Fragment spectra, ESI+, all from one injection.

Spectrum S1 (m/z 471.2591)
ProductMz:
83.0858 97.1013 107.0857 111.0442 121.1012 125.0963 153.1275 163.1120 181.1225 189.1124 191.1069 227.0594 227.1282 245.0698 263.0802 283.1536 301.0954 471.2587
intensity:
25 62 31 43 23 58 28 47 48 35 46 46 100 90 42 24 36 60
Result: Likely formula C24H38O9 ([M+H]+, ion C24H39O9+). Confidence 0.77. Observed at 605 s.
Peaks:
471.2587: C24H39O9+ (precursor)
283.1536: C15H23O5+
227.1282: C12H19O4+
191.1069: C12H15O2+
189.1124: C9H17O4+
181.1225: C11H17O2+
163.1120: C11H15O+
153.1275: C10H17O+
125.0963: C8H13O+
121.1012: C9H13+
111.0442: C6H7O2+
107.0857: C8H11+
97.1013: C7H13+
83.0858: C6H11+

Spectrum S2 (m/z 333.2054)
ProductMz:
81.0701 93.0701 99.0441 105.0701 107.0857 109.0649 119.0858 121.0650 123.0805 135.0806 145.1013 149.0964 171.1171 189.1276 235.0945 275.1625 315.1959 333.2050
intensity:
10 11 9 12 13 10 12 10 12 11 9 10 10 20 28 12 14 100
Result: Composition C20H29O4+; not identified further. Confidence 1.00. Observed at 598 s.
Peaks:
333.2050: C20H29O4+ (precursor)
315.1959: C20H27O3+
189.1276: C13H17O+
171.1171: C13H15+
149.0964: C10H13O+
145.1013: C11H13+
135.0806: C9H11O+
123.0805: C8H11O+
121.0650: C8H9O+
119.0858: C9H11+
109.0649: C7H9O+
107.0857: C8H11+
105.0701: C8H9+
99.0441: C5H7O2+
93.0701: C7H9+
81.0701: C6H9+

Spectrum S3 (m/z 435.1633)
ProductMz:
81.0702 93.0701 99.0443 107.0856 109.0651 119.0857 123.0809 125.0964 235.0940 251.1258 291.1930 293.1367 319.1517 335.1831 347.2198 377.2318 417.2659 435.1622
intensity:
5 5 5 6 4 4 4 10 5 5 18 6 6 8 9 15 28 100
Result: Fragments with one fitting formula: 125.0964 C8H13O+, 123.0809 C8H11O+, 119.0857 C9H11+, 109.0651 C7H9O+, 107.0856 C8H11+, 99.0443 C5H7O2+, 93.0701 C7H9+, 81.0702 C6H9+. Observed at 604 s.

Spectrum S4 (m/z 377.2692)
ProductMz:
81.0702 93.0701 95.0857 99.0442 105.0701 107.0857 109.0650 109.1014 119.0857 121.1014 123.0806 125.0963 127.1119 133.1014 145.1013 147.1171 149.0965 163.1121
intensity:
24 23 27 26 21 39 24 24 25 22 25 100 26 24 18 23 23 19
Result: Best ion formula, uncertain: C23H37O4+. A better scan would help confirm this. Confidence 0.80. Observed at 592 s.
Peaks:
163.1121: C11H15O+
149.0965: C10H13O+
147.1171: C11H15+
145.1013: C11H13+
133.1014: C10H13+
127.1119: C8H15O+
125.0963: C8H13O+
123.0806: C8H11O+
121.1014: C9H13+
119.0857: C9H11+
109.1014: C8H13+
109.0650: C7H9O+
107.0857: C8H11+
105.0701: C8H9+
99.0442: C5H7O2+
95.0857: C7H11+
93.0701: C7H9+
81.0702: C6H9+

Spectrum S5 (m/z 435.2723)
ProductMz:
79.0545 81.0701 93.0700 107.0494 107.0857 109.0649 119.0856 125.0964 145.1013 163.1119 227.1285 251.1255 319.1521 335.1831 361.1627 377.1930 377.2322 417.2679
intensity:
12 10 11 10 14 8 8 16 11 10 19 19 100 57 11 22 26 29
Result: Fragments with one fitting formula: 163.1119 C11H15O+, 145.1013 C11H13+, 125.0964 C8H13O+, 119.0856 C9H11+, 109.0649 C7H9O+, 107.0857 C8H11+, 107.0494 C7H7O+, 93.0700 C7H9+, 81.0701 C6H9+, 79.0545 C6H7+. Candidate ion formulas, none certain: C23H40NaO6+ 0.13. Observed at 597 s.

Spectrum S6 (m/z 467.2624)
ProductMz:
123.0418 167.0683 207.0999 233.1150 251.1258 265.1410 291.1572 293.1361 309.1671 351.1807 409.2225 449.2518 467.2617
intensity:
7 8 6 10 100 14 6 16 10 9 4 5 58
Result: Candidate ion formulas, none certain: C23H40NaO8+ 0.30. Observed at 588 s.

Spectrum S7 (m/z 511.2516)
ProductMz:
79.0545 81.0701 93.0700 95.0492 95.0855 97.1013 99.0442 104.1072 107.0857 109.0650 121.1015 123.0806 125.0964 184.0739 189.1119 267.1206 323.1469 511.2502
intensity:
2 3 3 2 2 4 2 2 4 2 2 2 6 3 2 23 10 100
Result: Best ion formula, uncertain: C24H40NaO10+. Confidence 0.88. Observed at 596 s.
Peaks:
511.2502: C24H40NaO10+ (precursor)
323.1469: C15H24NaO6+
267.1206: C12H20NaO5+
189.1119: C9H17O4+
184.0739: C9H12O4+•
125.0964: C8H13O+
123.0806: C8H11O+
121.1015: C9H13+
109.0650: C7H9O+
107.0857: C8H11+
99.0442: C5H7O2+
97.1013: C7H13+
95.0855: C7H11+
95.0492: C6H7O+
93.0700: C7H9+
81.0701: C6H9+
79.0545: C6H7+

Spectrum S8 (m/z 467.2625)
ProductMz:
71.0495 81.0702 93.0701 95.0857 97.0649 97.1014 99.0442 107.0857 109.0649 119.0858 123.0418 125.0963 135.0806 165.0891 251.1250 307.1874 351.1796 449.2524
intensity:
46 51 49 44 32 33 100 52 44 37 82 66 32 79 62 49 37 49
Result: Precursor loses H2O to 449.2524. Candidate ion formulas, none certain: C23H40NaO8+ 0.59. Top candidate: [M+Na]+ of C23H40O8. Under C23H40NaO8+: peaks explained: 449.2524 C23H38NaO7+, 351.1796 C17H28NaO6+, 307.1874 C16H28NaO4+, 251.1250 C12H20NaO4+, 165.0891 C8H14NaO2+, 135.0806 C9H11O+, 125.0963 C8H13O+, 123.0418 C5H8NaO2+, 119.0858 C9H11+, 109.0649 C7H9O+, 107.0857 C8H11+, 99.0442 C5H7O2+, 97.1014 C7H13+, 97.0649 C6H9O+, 95.0857 C7H11+, 93.0701 C7H9+, 81.0702 C6H9+, 71.0495 C4H7O+. Observed at 609 s.

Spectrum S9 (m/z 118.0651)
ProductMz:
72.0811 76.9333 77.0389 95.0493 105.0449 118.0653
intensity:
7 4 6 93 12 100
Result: Best ion formula, uncertain: C8H8N+. Observed at 607 s.

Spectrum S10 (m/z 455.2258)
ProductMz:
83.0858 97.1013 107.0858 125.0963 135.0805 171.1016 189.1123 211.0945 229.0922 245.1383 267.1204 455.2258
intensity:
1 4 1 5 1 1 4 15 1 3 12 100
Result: Best ion formula, uncertain: C21H36NaO9+. Observed at 599 s.
Peaks:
455.2258: C21H36NaO9+ (precursor)
267.1204: C12H20NaO5+
245.1383: C12H21O5+
229.0922: C7H17O8+
211.0945: C9H16NaO4+
189.1123: C9H17O4+
171.1016: C9H15O3+
135.0805: C9H11O+
125.0963: C8H13O+
107.0858: C8H11+
97.1013: C7H13+
83.0858: C6H11+

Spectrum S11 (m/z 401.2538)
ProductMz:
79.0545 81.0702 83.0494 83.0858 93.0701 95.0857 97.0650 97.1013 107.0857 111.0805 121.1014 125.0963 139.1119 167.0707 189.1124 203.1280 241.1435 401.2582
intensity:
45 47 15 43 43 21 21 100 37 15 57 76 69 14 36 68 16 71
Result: Candidate ion formulas, none certain: C21H37O7+ 0.88. Top candidate: [M+H]+ of C21H36O7. Under C21H37O7+: peaks explained: 241.1435 C13H21O4+, 203.1280 C10H19O4+, 189.1124 C9H17O4+, 167.0707 C9H11O3+, 139.1119 C9H15O+, 125.0963 C8H13O+, 121.1014 C9H13+, 111.0805 C7H11O+, 107.0857 C8H11+, 97.1013 C7H13+, 97.0650 C6H9O+, 95.0857 C7H11+, 93.0701 C7H9+, 83.0858 C6H11+, 83.0494 C5H7O+, 81.0702 C6H9+, 79.0545 C6H7+. Observed at 610 s.

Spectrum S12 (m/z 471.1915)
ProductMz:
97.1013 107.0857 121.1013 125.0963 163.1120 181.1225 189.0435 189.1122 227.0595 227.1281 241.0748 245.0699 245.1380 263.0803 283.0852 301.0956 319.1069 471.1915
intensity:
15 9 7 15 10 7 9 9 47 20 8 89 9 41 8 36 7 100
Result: Fragments with one fitting formula: 163.1120 C11H15O+, 125.0963 C8H13O+, 121.1013 C9H13+, 107.0857 C8H11+, 97.1013 C7H13+. Candidate ion formulas, none certain: C19H37O9P2+ 0.20. Observed at 603 s.

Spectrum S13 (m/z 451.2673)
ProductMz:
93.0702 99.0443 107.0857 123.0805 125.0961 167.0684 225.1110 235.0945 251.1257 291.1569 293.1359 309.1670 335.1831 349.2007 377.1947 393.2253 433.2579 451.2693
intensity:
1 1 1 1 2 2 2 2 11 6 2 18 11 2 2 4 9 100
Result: Best ion formula, uncertain: C23H40NaO7+. This spectrum alone may not be enough to confirm it. Confidence 0.69. Observed at 595 s.
Peaks:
451.2693: C23H40NaO7+ (precursor)
433.2579: C23H38NaO6+
393.2253: C20H34NaO6+
377.1947: C19H30NaO6+
335.1831: C17H28NaO5+
309.1670: C15H26NaO5+
293.1359: C14H22NaO5+
291.1569: C15H24NaO4+
251.1257: C12H20NaO4+
235.0945: C11H16NaO4+
225.1110: C10H18NaO4+
167.0684: C7H12NaO3+
125.0961: C8H13O+
123.0805: C8H11O+
107.0857: C8H11+
99.0443: C5H7O2+
93.0702: C7H9+

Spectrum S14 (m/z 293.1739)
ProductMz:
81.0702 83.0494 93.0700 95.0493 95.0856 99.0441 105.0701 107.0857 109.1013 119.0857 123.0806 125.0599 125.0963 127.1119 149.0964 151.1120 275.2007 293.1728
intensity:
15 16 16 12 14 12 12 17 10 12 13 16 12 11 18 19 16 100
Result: Candidate ion formulas, none certain: C17H25O4+ 0.76. Top candidate: [M+H]+ of C17H24O4. Under C17H25O4+: fragments: 151.1120 C10H15O+, 149.0964 C10H13O+, 127.1119 C8H15O+, 125.0963 C8H13O+, 125.0599 C7H9O2+, 123.0806 C8H11O+, 119.0857 C9H11+, 109.1013 C8H13+, 107.0857 C8H11+, 105.0701 C8H9+, 99.0441 C5H7O2+, 95.0856 C7H11+, 95.0493 C6H7O+, 93.0700 C7H9+, 83.0494 C5H7O+, 81.0702 C6H9+. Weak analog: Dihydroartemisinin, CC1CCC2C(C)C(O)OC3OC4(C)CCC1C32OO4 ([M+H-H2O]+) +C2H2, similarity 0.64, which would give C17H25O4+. Observed at 597 s.

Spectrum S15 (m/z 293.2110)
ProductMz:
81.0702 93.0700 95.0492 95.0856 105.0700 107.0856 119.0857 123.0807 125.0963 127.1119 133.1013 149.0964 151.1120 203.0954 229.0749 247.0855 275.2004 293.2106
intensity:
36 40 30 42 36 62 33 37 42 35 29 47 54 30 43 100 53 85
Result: Composition C18H29O3+; not identified further. Confidence 1.00. Observed at 595 s.
Peaks:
293.2106: C18H29O3+ (precursor)
275.2004: C18H27O2+
151.1120: C10H15O+
149.0964: C10H13O+
133.1013: C10H13+
127.1119: C8H15O+
125.0963: C8H13O+
123.0807: C8H11O+
119.0857: C9H11+
107.0856: C8H11+
105.0700: C8H9+
95.0856: C7H11+
95.0492: C6H7O+
93.0700: C7H9+
81.0702: C6H9+

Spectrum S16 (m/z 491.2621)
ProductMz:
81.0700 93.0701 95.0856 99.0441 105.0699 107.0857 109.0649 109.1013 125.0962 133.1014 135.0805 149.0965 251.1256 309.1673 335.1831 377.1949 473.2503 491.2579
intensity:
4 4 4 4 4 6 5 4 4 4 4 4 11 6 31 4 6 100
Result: Candidate ion formulas, none certain: C25H40NaO8+ 0.63. Top candidate: [M+Na]+ of C25H40O8. Under C25H40NaO8+: main product ions: 473.2503 C25H38NaO7+, 335.1831 C17H28NaO5+, 309.1673 C15H26NaO5+, 251.1256 C12H20NaO4+, 149.0965 C10H13O+, 135.0805 C9H11O+, 133.1014 C10H13+, 125.0962 C8H13O+, 109.1013 C8H13+, 109.0649 C7H9O+, 107.0857 C8H11+, 105.0699 C8H9+, 99.0441 C5H7O2+, 95.0856 C7H11+, 93.0701 C7H9+, 81.0700 C6H9+. Observed at 609 s.

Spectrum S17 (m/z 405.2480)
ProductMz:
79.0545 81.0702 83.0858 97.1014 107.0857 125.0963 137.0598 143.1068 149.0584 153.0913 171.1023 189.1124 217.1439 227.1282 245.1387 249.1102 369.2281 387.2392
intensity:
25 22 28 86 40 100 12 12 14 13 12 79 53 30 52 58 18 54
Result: Best ion formula, uncertain: C20H37O8+. Observed at 590 s.
Peaks:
387.2392: C20H35O7+
369.2281: C20H33O6+
245.1387: C12H21O5+
227.1282: C12H19O4+
217.1439: C11H21O4+
189.1124: C9H17O4+
171.1023: C9H15O3+
153.0913: C9H13O2+
143.1068: C8H15O2+
137.0598: C8H9O2+
125.0963: C8H13O+
107.0857: C8H11+
97.1014: C7H13+
83.0858: C6H11+
81.0702: C6H9+
79.0545: C6H7+

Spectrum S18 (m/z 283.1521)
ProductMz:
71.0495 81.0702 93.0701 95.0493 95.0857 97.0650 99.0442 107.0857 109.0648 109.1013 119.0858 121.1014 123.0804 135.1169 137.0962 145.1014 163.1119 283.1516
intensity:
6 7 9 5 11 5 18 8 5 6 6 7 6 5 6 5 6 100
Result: Fragments with one fitting formula: 145.1014 C11H13+, 121.1014 C9H13+, 119.0858 C9H11+, 109.1013 C8H13+, 109.0648 C7H9O+, 107.0857 C8H11+, 99.0442 C5H7O2+, 97.0650 C6H9O+, 95.0857 C7H11+, 93.0701 C7H9+, 81.0702 C6H9+, 71.0495 C4H7O+. Candidate ion formulas, none certain: C13H24NaO5+ 0.39. Observed at 603 s.

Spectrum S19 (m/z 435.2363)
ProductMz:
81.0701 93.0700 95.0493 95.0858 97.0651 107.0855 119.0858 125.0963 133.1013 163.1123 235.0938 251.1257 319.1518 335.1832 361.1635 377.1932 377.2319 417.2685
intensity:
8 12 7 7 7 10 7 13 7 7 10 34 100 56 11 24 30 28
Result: Likely formula C22H36O7 ([M+Na]+, ion C22H36NaO7+). Confidence 0.72. Observed at 596 s.
Peaks:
377.1932: C19H30NaO6+
361.1635: C18H26NaO6+
335.1832: C17H28NaO5+
319.1518: C16H24NaO5+
251.1257: C12H20NaO4+
235.0938: C11H16NaO4+
163.1123: C11H15O+
133.1013: C10H13+
125.0963: C8H13O+
119.0858: C9H11+
107.0855: C8H11+
97.0651: C6H9O+
95.0858: C7H11+
95.0493: C6H7O+
93.0700: C7H9+
81.0701: C6H9+

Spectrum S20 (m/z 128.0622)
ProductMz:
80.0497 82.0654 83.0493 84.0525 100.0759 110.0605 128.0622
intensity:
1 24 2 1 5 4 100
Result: No confident match or formula. Observed at 589 s.

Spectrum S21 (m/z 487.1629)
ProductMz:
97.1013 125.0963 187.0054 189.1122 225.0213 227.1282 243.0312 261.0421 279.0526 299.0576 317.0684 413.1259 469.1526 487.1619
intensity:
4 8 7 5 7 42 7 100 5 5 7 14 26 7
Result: Precursor loses H2O to 469.1526. Fragments with one fitting formula: 125.0963 C8H13O+. Candidate ion formulas, none certain: C25H28ClN2O6+ 0.12; C21H28N4NaO6S+ 0.08. Observed at 604 s.

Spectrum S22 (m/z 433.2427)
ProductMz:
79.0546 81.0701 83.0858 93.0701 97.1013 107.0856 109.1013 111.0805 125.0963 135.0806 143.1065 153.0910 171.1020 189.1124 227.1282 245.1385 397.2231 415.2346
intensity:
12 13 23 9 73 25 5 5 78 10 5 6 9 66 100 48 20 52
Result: Reads as magnesium adduct ion (MgC18H39N3O5S+). Confidence 0.54. Observed at 604 s.

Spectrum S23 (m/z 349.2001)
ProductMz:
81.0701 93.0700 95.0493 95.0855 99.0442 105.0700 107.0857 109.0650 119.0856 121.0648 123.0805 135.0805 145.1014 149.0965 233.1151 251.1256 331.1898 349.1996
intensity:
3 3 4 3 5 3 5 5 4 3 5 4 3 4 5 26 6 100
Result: Best ion formula, uncertain: C18H30NaO5+. Confidence 0.77. Observed at 590 s.
Peaks:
349.1996: C18H30NaO5+ (precursor)
331.1898: C18H28NaO4+
251.1256: C12H20NaO4+
233.1151: C12H18NaO3+
149.0965: C10H13O+
145.1014: C11H13+
135.0805: C9H11O+
123.0805: C8H11O+
121.0648: C8H9O+
119.0856: C9H11+
109.0650: C7H9O+
107.0857: C8H11+
105.0700: C8H9+
99.0442: C5H7O2+
95.0855: C7H11+
95.0493: C6H7O+
93.0700: C7H9+
81.0701: C6H9+

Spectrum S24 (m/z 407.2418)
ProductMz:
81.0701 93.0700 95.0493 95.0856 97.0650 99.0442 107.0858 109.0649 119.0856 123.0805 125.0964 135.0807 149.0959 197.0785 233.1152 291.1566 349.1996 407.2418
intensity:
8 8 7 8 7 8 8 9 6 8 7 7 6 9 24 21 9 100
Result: Best ion formula, uncertain: C21H36NaO6+. This ion alone may not settle the call. Confidence 0.66. Observed at 610 s.
Peaks:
407.2418: C21H36NaO6+ (precursor)
349.1996: C18H30NaO5+
291.1566: C15H24NaO4+
233.1152: C12H18NaO3+
197.0785: C8H14NaO4+
149.0959: C10H13O+
135.0807: C9H11O+
125.0964: C8H13O+
123.0805: C8H11O+
119.0856: C9H11+
109.0649: C7H9O+
107.0858: C8H11+
99.0442: C5H7O2+
97.0650: C6H9O+
95.0856: C7H11+
95.0493: C6H7O+
93.0700: C7H9+
81.0701: C6H9+

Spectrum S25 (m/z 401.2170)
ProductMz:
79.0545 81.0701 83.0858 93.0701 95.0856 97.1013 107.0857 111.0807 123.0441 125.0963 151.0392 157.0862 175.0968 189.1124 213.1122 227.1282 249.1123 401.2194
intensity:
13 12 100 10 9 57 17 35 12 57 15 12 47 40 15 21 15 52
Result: Best ion formula, uncertain: C20H33O8+. Confidence 0.70. Observed at 593 s.
Peaks:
401.2194: C20H33O8+ (precursor)
227.1282: C12H19O4+
213.1122: C11H17O4+
189.1124: C9H17O4+
175.0968: C8H15O4+
157.0862: C8H13O3+
151.0392: C8H7O3+
125.0963: C8H13O+
123.0441: C7H7O2+
111.0807: C7H11O+
107.0857: C8H11+
97.1013: C7H13+
95.0856: C7H11+
93.0701: C7H9+
83.0858: C6H11+
81.0701: C6H9+
79.0545: C6H7+

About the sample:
Organism or sample type: Solanum lycopersicum
MS platform: Q Exactive
Extract: methanol-water (1:1)
Material: Placenta
Method: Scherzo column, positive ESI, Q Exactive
Data set: Tomato Endophyte Positive Mode
Repository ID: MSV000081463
